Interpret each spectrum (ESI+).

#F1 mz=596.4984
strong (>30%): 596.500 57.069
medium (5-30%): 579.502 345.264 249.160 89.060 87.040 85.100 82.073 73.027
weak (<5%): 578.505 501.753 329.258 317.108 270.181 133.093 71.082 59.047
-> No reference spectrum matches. Formula: undetermined. Fragments with one fitting formula: 89.060 C4H9O2+, 85.100 C6H13+, 73.027 C3H5O2+, 57.069 C4H9+. Possible markers: 89.060 (polyethylene glycol unit). Observed at 333 s.

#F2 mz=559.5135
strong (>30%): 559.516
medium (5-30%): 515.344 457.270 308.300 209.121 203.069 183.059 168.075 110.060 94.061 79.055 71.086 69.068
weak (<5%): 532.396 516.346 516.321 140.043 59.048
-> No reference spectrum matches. Formula: undetermined. Fragments with one fitting formula: 140.043 C5H6N3O2+, 79.055 C6H7+, 71.086 C5H11+, 69.068 C5H9+, 59.048 C3H7O+. Observed at 339 s.

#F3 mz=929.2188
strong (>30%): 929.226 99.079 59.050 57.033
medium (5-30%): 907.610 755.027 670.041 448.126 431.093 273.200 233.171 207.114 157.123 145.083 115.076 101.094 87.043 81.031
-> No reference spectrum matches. Formula: undetermined. Fragments with one fitting formula: 87.043 C4H7O2+, 59.050 C3H7O+, 57.033 C3H5O+. Observed at 346 s.

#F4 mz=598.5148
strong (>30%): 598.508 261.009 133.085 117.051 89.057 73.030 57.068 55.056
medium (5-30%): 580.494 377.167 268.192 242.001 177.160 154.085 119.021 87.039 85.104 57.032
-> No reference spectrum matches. Formula: undetermined. Fragments with one fitting formula: 73.030 C3H5O2+, 57.068 C4H9+, 57.032 C3H5O+, 55.056 C4H7+. Observed at 353 s.

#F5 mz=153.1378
strong (>30%): 137.105 98.083 97.083 83.061 71.073 71.057 69.069 58.063 56.061 55.054
medium (5-30%): 124.096 112.094 111.097 109.069 96.076 70.074 68.048 67.040
-> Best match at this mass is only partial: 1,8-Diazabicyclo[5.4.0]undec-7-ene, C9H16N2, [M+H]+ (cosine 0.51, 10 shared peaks). Formula candidates: C9H17N2+, score 0.23. Fragments with one fitting formula: 83.061 C4H7N2+, 69.069 C5H9+, 55.054 C4H7+. Observed at 367 s.

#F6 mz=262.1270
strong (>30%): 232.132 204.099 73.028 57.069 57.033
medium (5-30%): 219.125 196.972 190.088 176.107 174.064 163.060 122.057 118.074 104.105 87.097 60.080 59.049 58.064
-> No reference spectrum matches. Formula candidates: C11H20NO6+, score 0.57. The first would be C11H19NO6 as [M+H]+. Under C11H20NO6+: peaks explained: 190.088 C11H12NO2+, 163.060 C6H11O5+, 104.105 C5H14NO+, 73.028 C3H5O2+, 60.080 C3H10N+, 59.049 C3H7O+, 58.064 C3H8N+, 57.069 C4H9+, 57.033 C3H5O+. Neutral losses: C8H13NO5 to 59.049. Observed at 430 s.

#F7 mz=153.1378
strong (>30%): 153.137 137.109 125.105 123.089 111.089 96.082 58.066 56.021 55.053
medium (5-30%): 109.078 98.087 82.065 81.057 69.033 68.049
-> Ion formula C9H17N2+; adduct and structure open. Observed at 440 s.

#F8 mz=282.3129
strong (>30%): 58.065 [C3H8N+]
medium (5-30%): 210.224 140.125 72.078 71.088 59.068 57.069 [C4H9+]
weak (<5%): 259.248 69.077 69.034 55.056
-> Ion formula probably C19H40N+. A better scan would help confirm this. Estimated probability 0.89. Observed at 451 s.

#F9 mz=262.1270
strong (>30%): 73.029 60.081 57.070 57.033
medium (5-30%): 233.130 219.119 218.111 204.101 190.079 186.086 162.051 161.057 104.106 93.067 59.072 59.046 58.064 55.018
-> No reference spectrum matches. Formula candidates: C11H20NO6+, score 0.77. The first would be C11H19NO6 as [M+H]+. Under C11H20NO6+: fragment formulas: 161.057 C10H9O2+, 104.106 C5H14NO+, 73.029 C3H5O2+, 60.081 C3H10N+, 58.064 C3H8N+, 57.070 C4H9+, 57.033 C3H5O+, 55.018 C3H3O+. Observed at 452 s.

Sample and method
Listed for the study as a whole: Scopulariopsis sp, Beauveria sp.
Acquired on: 6545 Quadrupole Time-of-Flight
Study design: Extracts of many fungi co-isolated from a mullet fish gut were compared by GNPS molecular networking to find producers of scopularide lipodepsipeptides. The runs are extracts of different fungal isolates, with no replicated comparison groups.
Material: fungal culture extract
Extract: ethyl acetate
Strain: CMB-F112
Data set: FISH LIBRARY Lipodepsipeptides
